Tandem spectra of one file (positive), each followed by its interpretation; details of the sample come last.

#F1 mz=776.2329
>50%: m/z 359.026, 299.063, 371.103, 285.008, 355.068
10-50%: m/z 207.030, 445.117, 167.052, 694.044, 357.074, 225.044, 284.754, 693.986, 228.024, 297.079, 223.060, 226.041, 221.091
Reads as siloxane background ion. This scan alone may not settle the call. Eluted at 12.7 min.

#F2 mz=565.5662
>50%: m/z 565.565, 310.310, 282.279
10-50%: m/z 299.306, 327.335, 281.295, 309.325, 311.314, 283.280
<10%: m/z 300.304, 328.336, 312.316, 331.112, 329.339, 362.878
Likely N-[2-(hexadecanoylamino)ethyl]octadecanamide, CCCCCCCCCCCCCCCCCC(=O)NCCNC(=O)CCCCCCCCCCCCCCC or a close isomer (C36H72N2O2, [M+H]+). Class: Fatty Acyls. Eluted at 13.1 min.
Peak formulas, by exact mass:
  m/z 565.565 precursor
  m/z 327.335 C20H43N2O+
  m/z 310.310 C20H40NO+
  m/z 309.325 C20H41N2+
  m/z 299.306 C18H39N2O+
  m/z 282.279 C18H36NO+
  m/z 281.295 C18H37N2+
Candidates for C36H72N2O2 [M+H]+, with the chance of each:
  N-[2-(hexadecanoylamino)ethyl]octadecanamide, CCCCCCCCCCCCCCCCCC(=O)NCCNC(=O)CCCCCCCCCCCCCCC: 73%
  not listed: 27%

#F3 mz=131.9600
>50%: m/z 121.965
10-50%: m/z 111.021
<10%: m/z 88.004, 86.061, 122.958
Reads as inorganic or metal-containing ion. Eluted at 14.1 min.

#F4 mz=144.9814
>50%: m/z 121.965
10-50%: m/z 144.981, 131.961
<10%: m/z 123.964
Reads as inorganic or metal-containing ion. Eluted at 14.6 min.

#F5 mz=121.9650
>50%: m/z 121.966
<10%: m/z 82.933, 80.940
Reads as inorganic or metal-containing ion. This scan alone may not settle the call. Eluted at 14.1 min.

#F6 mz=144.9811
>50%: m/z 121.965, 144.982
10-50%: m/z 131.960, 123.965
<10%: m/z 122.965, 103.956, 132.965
Reads as inorganic or metal-containing ion. Eluted at 10.9 min.

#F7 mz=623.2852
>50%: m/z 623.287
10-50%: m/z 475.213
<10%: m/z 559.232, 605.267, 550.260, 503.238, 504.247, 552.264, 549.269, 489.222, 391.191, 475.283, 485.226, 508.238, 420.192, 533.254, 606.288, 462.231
Best ion formula, uncertain: C36H39N4O6+. This scan alone may not settle the call. Eluted at 10.1 min.
Peak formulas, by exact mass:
  m/z 623.287 precursor
  m/z 559.232 C34H31N4O4+ (loss of C2H8O2)
  m/z 550.260 C35H36NO5+ (loss of CH3N3O)
  m/z 533.254 C33H33N4O3+ (loss of C3H6O3)
  m/z 508.238 C35H30N3O+
  m/z 503.238 C31H35O6+
  m/z 489.222 C30H33O6+

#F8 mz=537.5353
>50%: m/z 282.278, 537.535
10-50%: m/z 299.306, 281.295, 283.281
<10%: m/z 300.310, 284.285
[M+H]+ of C34H68N2O2; a weak lead is N-[2-(hexadecanoylamino)ethyl]hexadecanamide, CCCCCCCCCCCCCCCC(=O)NCCNC(=O)CCCCCCCCCCCCCCC or something close to it. Class: Fatty Acyls. Eluted at 14.3 min.
Peak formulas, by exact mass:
  m/z 537.535 precursor
  m/z 299.306 C18H39N2O+
  m/z 282.278 C18H36NO+
  m/z 281.295 C18H37N2+
Candidates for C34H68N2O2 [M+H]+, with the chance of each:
  N-[2-(hexadecanoylamino)ethyl]hexadecanamide, CCCCCCCCCCCCCCCC(=O)NCCNC(=O)CCCCCCCCCCCCCCC: 68%
  not listed: 32%

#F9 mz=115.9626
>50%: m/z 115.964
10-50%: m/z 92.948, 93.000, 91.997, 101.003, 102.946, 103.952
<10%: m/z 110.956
Reads as inorganic or metal-containing ion. This scan alone may not settle the call. Eluted at 10.6 min.

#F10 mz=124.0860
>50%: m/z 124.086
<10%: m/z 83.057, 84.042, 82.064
Composition C6H10N3+; not identified further. This scan alone may not settle the call. Eluted at 14.1 min.

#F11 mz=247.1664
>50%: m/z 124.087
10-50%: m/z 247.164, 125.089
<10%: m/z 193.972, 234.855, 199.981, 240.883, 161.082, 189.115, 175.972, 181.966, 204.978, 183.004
Composition C12H19N6+; not identified further. This scan alone may not settle the call. Eluted at 14.7 min.
Peak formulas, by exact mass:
  m/z 247.164 precursor
  m/z 161.082 C8H9N4+ (loss of C4H10N2)
  m/z 124.087 C6H10N3+

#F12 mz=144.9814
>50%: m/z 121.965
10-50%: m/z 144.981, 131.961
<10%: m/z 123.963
Reads as inorganic or metal-containing ion. Eluted at 14.2 min.

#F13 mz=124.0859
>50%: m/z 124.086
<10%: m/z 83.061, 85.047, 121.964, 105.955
Composition C6H10N3+; not identified further. This scan alone may not settle the call. Eluted at 13.6 min.

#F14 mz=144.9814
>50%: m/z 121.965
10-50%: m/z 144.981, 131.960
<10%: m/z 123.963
Reads as inorganic or metal-containing ion. Eluted at 11.8 min.

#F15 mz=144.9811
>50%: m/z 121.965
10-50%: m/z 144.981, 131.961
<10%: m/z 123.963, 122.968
Reads as inorganic or metal-containing ion. Eluted at 13.3 min.

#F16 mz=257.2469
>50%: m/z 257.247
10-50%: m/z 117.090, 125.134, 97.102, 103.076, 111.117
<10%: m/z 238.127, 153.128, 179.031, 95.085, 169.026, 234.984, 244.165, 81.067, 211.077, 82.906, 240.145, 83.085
Composition C16H33O2+; not identified further. Eluted at 10.1 min.

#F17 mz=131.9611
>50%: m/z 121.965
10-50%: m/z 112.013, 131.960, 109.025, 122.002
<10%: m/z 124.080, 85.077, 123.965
Reads as inorganic or metal-containing ion. This scan alone may not settle the call. Eluted at 12.7 min.

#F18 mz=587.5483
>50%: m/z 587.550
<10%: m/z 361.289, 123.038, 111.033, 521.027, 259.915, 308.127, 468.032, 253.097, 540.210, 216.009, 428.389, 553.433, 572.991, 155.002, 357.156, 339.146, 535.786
Composition C36H72N2NaO2+; not identified further. Another ion of the same compound would help confirm this. Eluted at 13.1 min.

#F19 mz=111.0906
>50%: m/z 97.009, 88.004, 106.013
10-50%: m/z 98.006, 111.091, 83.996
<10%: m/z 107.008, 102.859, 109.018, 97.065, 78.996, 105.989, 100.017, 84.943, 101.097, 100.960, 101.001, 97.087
Best ion formula, uncertain: C6H11N2+. This scan alone may not settle the call. Some main peaks are unassigned, so the spectrum may be mixed. Eluted at 14.6 min.

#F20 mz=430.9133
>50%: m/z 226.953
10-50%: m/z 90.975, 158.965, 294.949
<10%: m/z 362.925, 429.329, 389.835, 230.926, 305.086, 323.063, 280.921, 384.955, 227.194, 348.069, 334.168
Reads as inorganic or metal-containing ion. Eluted at 14.6 min.

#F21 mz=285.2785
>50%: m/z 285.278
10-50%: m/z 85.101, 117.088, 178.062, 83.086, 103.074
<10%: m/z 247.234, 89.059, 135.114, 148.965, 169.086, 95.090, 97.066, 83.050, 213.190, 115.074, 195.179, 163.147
C18H37O2+; most likely C18H36O2 as [M+H]+. No structure assigned. Eluted at 11.1 min.

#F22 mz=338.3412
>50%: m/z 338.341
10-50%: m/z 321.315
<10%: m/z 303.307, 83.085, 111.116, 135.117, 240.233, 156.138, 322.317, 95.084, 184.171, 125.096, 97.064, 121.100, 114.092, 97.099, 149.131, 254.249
Tentatively the lipid FA 22:1 amide (C22H43NO, [M+H]+). Eluted at 11.4 min.
Peak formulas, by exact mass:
  m/z 338.341 precursor
  m/z 321.315 C22H41O+ (loss of NH3)
  m/z 254.249 C16H32NO+ (loss of C6H12)
  m/z 240.233 C15H30NO+ (loss of C7H14)
  m/z 156.138 C9H18NO+
  m/z 149.131 C11H17+
  m/z 135.117 C10H15+
  m/z 125.096 C8H13O+
  m/z 121.100 C9H13+
  m/z 114.092 C6H12NO+
  m/z 111.116 C8H15+
  m/z 97.064 C6H9O+
  m/z 95.084 C7H11+
  m/z 83.085 C6H11+

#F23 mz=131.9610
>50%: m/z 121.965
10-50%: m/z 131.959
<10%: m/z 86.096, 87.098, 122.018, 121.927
Reads as inorganic or metal-containing ion. This scan alone may not settle the call. Eluted at 13.5 min.

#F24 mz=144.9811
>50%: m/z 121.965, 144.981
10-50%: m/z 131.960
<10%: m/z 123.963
Reads as inorganic or metal-containing ion. Eluted at 12.7 min.

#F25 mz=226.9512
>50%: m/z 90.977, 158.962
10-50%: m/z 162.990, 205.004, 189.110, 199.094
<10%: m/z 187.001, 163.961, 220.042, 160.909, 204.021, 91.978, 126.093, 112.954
Reads as inorganic or metal-containing ion. Eluted at 14.6 min.

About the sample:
Species: Citrus sinensis
Mass spectrometer: maXis 4G
Extract: ethanol
Strain: Valencia orange
Material: leaf
Study: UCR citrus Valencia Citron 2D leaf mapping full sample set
